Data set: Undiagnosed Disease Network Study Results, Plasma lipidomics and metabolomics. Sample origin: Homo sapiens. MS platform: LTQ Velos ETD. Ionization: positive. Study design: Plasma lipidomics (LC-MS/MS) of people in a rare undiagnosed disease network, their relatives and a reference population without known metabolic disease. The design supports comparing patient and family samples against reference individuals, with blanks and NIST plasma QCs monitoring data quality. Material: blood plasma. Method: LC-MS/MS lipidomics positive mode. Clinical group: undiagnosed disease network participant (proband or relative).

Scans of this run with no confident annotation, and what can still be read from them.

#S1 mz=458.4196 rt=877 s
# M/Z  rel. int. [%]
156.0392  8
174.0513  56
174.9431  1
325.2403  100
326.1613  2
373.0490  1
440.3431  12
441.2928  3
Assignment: The ion is C27H56NO4+. A better scan would help confirm this. Much of the strong signal is not assigned to this ion.

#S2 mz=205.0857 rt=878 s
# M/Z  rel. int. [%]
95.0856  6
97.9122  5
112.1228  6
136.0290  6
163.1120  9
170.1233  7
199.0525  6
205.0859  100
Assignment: Ion formula probably C12H13O3+. A better scan would help confirm this.

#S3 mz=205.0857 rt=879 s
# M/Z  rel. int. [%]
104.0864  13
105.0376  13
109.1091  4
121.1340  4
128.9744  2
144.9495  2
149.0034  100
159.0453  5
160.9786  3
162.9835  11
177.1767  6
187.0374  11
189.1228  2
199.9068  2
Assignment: Ion formula probably C12H13O3+. A better scan would help confirm this. Much of the strong signal is not assigned to this ion.

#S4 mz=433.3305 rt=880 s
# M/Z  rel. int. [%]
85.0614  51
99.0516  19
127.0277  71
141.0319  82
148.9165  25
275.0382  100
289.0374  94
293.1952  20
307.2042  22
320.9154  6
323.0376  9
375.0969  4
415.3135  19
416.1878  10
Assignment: Ion formula probably C27H45O4+. A better scan would help confirm this. Much of the strong signal is not assigned to this ion.

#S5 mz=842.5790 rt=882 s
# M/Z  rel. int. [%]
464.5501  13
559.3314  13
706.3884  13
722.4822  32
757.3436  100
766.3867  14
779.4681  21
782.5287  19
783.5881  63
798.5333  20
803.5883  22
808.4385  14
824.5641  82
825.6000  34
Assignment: Ion formula probably C50H76N5O6+. Another ion of the same compound would help confirm this.

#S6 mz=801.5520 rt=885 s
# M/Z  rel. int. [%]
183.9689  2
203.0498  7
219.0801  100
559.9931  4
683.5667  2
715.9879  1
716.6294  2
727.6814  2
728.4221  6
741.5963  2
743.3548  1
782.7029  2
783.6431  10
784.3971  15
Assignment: [M+NH4]+ of C48H69N3O6; a weak lead is Irganox 3114, CC(C)(C)c1cc(Cn2c(=O)n(Cc3cc(C(C)(C)C)c(O)c(C(C)(C)C)c3)c(=O)n(Cc3cc(C(C)(C)C)c(O)c(C(C)(C)C)c3)c2=O)cc(C(C)(C)C)c1O or something close to it. A better scan would help confirm this.
Possible structures for C48H69N3O6 [M+NH4]+ (probability): Irganox 3114, CC(C)(C)c1cc(Cn2c(=O)n(Cc3cc(C(C)(C)C)c(O)c(C(C)(C)C)c3)c(=O)n(Cc3cc(C(C)(C)C)c(O)c(C(C)(C)C)c3)c2=O)cc(C(C)(C)C)c1O (0.28); something else (0.72)
Peaks: 219.0801: C16H11O+

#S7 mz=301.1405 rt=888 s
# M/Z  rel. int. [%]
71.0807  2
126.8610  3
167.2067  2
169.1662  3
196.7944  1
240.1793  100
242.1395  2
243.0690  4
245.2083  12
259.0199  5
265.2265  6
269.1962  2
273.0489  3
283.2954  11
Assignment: Ion formula probably C16H22NaO4+. A better scan would help confirm this.

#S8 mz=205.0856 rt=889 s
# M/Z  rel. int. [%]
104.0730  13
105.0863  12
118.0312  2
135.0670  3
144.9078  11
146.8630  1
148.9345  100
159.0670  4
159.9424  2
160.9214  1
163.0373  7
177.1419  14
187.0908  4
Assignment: The ion is C12H13O3+. A better scan would help confirm this. Much of the strong signal is not assigned to this ion.
